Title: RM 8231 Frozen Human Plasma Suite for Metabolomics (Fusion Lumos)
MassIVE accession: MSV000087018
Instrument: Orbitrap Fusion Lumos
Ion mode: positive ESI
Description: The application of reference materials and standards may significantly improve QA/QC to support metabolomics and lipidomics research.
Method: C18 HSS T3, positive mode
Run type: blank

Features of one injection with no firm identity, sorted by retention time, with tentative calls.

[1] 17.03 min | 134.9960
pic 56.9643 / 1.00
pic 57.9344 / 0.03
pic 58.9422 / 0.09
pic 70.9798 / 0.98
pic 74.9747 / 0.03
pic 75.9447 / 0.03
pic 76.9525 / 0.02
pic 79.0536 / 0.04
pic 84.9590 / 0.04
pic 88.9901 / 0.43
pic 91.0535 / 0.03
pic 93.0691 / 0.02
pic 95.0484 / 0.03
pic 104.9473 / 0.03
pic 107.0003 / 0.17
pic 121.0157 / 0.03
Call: Reads as calcium adduct ion (CaC2H7O4+).

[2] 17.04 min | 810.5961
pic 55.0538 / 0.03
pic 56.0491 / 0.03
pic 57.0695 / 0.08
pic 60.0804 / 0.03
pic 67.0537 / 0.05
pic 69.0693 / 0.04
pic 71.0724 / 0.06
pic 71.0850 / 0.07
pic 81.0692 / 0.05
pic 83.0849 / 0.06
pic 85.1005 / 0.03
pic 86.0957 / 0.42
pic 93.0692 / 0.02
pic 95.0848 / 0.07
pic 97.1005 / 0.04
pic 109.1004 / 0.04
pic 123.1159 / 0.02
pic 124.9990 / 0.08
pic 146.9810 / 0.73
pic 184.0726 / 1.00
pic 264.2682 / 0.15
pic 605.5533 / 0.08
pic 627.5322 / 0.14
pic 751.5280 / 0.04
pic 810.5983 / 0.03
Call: Likely formula C46H84NO8P ([M+H]+, ion C46H85NO8P+). Likely class: Glycerophospholipids. This scan alone may not settle the call.
Fragment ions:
  57.0695 = C4H9+
  67.0537 = C5H7+
  69.0693 = C5H9+
  71.0850 = C5H11+
  81.0692 = C6H9+
  83.0849 = C6H11+
  86.0957 = C5H12N+
  95.0848 = C7H11+
  97.1005 = C7H13+
  124.9990 = C2H6O4P+
  184.0726 = C5H15NO4P+
  810.5983 = precursor

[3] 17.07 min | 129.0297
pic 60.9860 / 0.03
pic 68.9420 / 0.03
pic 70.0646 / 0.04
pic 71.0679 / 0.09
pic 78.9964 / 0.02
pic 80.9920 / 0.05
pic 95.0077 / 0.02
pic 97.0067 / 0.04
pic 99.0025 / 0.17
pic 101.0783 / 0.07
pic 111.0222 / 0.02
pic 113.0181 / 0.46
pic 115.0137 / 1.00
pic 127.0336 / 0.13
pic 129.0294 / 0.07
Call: Reads as magnesium adduct ion (MgC6H5N2+).

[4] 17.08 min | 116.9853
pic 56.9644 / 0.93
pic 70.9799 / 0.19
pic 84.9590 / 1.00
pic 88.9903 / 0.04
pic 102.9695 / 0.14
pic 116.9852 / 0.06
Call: Reads as inorganic or metal-containing ion.

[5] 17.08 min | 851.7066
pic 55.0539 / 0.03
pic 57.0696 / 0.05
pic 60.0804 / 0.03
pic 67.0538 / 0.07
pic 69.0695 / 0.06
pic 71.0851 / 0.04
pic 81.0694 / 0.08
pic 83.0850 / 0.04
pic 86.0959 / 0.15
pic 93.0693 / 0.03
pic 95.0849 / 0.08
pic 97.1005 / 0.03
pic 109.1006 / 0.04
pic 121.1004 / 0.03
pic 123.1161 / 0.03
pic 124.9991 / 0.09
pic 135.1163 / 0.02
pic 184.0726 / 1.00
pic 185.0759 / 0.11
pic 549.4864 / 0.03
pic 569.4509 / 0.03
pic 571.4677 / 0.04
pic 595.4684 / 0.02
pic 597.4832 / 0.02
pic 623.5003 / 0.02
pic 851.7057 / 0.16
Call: Fragments with one fitting formula: 95.0849 C7H11+, 86.0959 C5H12N+, 81.0694 C6H9+, 69.0695 C5H9+, 67.0538 C5H7+.

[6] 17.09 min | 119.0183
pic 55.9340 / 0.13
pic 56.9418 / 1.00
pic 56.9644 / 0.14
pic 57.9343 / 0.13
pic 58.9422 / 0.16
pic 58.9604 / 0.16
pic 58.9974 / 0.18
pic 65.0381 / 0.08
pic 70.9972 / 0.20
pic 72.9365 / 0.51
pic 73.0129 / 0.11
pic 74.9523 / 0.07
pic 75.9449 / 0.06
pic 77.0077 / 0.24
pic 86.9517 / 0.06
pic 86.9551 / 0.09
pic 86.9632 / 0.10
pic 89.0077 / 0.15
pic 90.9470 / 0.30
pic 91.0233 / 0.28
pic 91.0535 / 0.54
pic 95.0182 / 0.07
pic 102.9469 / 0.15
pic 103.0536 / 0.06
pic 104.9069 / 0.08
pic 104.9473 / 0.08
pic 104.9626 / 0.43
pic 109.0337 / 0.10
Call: Reads as inorganic or metal-containing ion. This scan alone may not settle the call.

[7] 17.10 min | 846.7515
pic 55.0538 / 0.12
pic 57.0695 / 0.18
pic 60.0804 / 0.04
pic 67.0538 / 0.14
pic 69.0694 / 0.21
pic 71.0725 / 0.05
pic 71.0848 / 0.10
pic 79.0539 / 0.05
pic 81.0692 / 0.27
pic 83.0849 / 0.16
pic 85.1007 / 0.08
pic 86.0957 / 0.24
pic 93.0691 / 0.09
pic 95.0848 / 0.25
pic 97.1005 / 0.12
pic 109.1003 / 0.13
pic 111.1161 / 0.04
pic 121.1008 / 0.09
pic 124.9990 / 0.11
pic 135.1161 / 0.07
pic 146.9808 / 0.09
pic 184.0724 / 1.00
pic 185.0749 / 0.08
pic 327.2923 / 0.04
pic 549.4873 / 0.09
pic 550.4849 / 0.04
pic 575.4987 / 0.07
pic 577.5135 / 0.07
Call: Fragments with one fitting formula: 135.1161 C10H15+, 121.1008 C9H13+, 109.1003 C8H13+, 97.1005 C7H13+, 95.0848 C7H11+, 93.0691 C7H9+, 86.0957 C5H12N+, 85.1007 C6H13+, 83.0849 C6H11+, 81.0692 C6H9+, 71.0848 C5H11+, 69.0694 C5H9+, 67.0538 C5H7+, 57.0695 C4H9+, 55.0538 C4H7+.

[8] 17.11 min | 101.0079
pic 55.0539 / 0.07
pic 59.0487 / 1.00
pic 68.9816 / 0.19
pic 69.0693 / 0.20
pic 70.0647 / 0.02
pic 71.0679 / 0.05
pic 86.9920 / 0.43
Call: Reads as magnesium adduct ion (MgC2H5O3+). This scan alone may not settle the call.

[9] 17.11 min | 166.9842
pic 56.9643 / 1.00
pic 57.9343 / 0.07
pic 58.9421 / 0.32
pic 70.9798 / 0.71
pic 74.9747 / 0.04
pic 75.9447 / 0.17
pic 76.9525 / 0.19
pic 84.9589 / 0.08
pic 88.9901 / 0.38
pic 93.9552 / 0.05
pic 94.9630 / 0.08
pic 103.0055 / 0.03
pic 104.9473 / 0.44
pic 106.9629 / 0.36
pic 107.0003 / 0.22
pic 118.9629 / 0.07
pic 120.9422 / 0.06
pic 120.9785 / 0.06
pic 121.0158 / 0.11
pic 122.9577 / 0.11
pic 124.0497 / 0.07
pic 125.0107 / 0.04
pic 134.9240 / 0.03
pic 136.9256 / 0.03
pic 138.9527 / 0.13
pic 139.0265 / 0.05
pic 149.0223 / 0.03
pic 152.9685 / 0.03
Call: Reads as inorganic or metal-containing ion.

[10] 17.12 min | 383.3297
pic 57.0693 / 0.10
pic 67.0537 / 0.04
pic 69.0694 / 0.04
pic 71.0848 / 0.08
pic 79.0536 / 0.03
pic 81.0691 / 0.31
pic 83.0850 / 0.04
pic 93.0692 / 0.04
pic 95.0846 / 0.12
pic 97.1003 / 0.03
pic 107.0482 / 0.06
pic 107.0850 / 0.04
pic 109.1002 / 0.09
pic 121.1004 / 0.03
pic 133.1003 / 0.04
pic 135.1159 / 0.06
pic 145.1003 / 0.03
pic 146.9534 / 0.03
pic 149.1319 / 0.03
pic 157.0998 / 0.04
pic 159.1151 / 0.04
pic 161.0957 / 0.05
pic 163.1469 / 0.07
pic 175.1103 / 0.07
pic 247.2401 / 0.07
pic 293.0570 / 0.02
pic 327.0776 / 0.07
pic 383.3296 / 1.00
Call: Tentatively 3,5-cholestadien-7-one, CC(C)CCCC(C)C1CCC2C3C(=O)C=C4C=CCCC4(C)C3CCC12C or a related isomer (C27H42O, [M+H]+). Likely class: Steroids and steroid derivatives.
Fragment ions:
  57.0693 = C4H9+
  67.0537 = C5H7+
  69.0694 = C5H9+
  71.0848 = C5H11+
  79.0536 = C6H7+
  81.0691 = C6H9+
  83.0850 = C6H11+
  93.0692 = C7H9+
  95.0846 = C7H11+
  97.1003 = C7H13+
  107.0482 = C7H7O+
  107.0850 = C8H11+
  109.1002 = C8H13+
  121.1004 = C9H13+
  133.1003 = C10H13+
  135.1159 = C10H15+
  145.1003 = C11H13+
  149.1319 = C11H17+
  157.0998 = C12H13+
  159.1151 = C12H15+
  161.0957 = C11H13O+
  163.1469 = C12H19+
  175.1103 = C12H15O+
  247.2401 = C18H31+
  383.3296 = precursor
Structure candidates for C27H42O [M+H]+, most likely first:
  3,5-cholestadien-7-one, CC(C)CCCC(C)C1CCC2C3C(=O)C=C4C=CCCC4(C)C3CCC12C, p=0.41
  CC(C)CCCC(C)C1CCC2C3=CC=C4CC(=O)CCC4(C)C3CCC21C, p=0.20
  CC(C)CCCC(C)C1CCC2C3=CC(=O)C4CC=CCC4(C)C3CCC21C, p=0.06
  none of these, p=0.33

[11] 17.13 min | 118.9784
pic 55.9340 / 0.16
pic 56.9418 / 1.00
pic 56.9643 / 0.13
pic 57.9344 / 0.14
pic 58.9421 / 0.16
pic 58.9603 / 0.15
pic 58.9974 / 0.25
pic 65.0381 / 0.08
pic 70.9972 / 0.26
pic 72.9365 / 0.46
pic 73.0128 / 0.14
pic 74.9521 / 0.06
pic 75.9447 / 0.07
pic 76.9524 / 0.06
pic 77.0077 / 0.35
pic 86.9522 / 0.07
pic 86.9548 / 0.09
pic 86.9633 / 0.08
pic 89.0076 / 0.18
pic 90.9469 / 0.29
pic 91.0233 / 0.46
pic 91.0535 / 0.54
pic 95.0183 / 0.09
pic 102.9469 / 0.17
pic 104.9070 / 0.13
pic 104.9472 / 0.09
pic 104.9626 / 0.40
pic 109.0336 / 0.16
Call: Reads as iron adduct ion (FeC2H7O2+).

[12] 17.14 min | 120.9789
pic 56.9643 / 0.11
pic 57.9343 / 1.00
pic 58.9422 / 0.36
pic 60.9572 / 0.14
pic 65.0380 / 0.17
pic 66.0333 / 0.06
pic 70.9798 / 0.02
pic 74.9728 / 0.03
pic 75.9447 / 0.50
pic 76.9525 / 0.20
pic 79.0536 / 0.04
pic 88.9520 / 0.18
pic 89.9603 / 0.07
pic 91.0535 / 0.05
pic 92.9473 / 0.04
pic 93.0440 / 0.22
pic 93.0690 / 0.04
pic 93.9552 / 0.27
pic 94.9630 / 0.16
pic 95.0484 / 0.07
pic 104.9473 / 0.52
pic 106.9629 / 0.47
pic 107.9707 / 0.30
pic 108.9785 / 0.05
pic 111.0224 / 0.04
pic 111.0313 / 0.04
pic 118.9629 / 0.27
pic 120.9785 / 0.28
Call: Reads as inorganic or metal-containing ion.

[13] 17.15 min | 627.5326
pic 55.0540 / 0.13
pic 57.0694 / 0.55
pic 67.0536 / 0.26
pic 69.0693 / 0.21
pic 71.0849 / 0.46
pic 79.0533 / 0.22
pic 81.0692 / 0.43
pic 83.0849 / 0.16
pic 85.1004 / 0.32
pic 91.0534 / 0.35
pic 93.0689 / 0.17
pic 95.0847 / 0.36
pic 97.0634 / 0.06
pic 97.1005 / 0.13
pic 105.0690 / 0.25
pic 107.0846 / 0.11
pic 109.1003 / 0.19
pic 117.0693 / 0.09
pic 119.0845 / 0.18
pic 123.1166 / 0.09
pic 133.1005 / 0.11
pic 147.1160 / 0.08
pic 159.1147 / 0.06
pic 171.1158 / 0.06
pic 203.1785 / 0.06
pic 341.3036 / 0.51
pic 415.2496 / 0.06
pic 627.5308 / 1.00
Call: Best ion formula, uncertain: C41H71O4+.
Fragment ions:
  55.0540 = C4H7+
  57.0694 = C4H9+
  67.0536 = C5H7+
  69.0693 = C5H9+
  71.0849 = C5H11+
  79.0533 = C6H7+
  81.0692 = C6H9+
  83.0849 = C6H11+
  85.1004 = C6H13+
  91.0534 = C7H7+
  93.0689 = C7H9+
  95.0847 = C7H11+
  97.0634 = C6H9O+
  97.1005 = C7H13+
  105.0690 = C8H9+
  107.0846 = C8H11+
  109.1003 = C8H13+
  117.0693 = C9H9+
  119.0845 = C9H11+
  123.1166 = C9H15+
  133.1005 = C10H13+
  147.1160 = C11H15+
  159.1147 = C12H15+
  171.1158 = C13H15+
  203.1785 = C15H23+
  341.3036 = C21H41O3+
  627.5308 = precursor

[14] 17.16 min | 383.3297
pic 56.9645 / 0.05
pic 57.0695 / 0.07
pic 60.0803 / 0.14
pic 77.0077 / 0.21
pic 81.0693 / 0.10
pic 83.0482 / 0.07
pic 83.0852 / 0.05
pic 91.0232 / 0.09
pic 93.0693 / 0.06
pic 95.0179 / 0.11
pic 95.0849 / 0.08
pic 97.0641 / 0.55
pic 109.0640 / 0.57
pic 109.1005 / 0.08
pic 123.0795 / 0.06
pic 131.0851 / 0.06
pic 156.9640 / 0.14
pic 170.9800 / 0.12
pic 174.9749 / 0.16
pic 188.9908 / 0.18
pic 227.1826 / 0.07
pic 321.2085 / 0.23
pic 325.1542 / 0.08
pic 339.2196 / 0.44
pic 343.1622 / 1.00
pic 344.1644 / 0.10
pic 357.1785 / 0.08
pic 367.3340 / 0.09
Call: Best ion formula, uncertain: C27H43O+. This scan alone may not settle the call. Much of the strong signal is not assigned to this ion.

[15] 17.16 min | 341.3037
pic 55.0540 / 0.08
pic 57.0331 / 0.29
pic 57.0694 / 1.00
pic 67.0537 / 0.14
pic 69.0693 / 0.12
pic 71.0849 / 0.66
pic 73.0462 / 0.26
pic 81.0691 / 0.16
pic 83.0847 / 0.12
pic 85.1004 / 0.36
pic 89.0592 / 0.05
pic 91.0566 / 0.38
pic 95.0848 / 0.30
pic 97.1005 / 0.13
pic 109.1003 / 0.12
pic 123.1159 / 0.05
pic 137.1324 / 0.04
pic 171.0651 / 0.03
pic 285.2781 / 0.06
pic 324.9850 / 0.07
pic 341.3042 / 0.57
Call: Likely the lipid MG 18:0 (C21H42O4, [M+H-H2O]+).
Fragment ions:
  55.0540 = C4H7+
  57.0331 = C3H5O+
  57.0694 = C4H9+
  67.0537 = C5H7+
  69.0693 = C5H9+
  71.0849 = C5H11+
  81.0691 = C6H9+
  83.0847 = C6H11+
  85.1004 = C6H13+
  95.0848 = C7H11+
  97.1005 = C7H13+
  109.1003 = C8H13+
  123.1159 = C9H15+
  137.1324 = C10H17+
  341.3042 = precursor
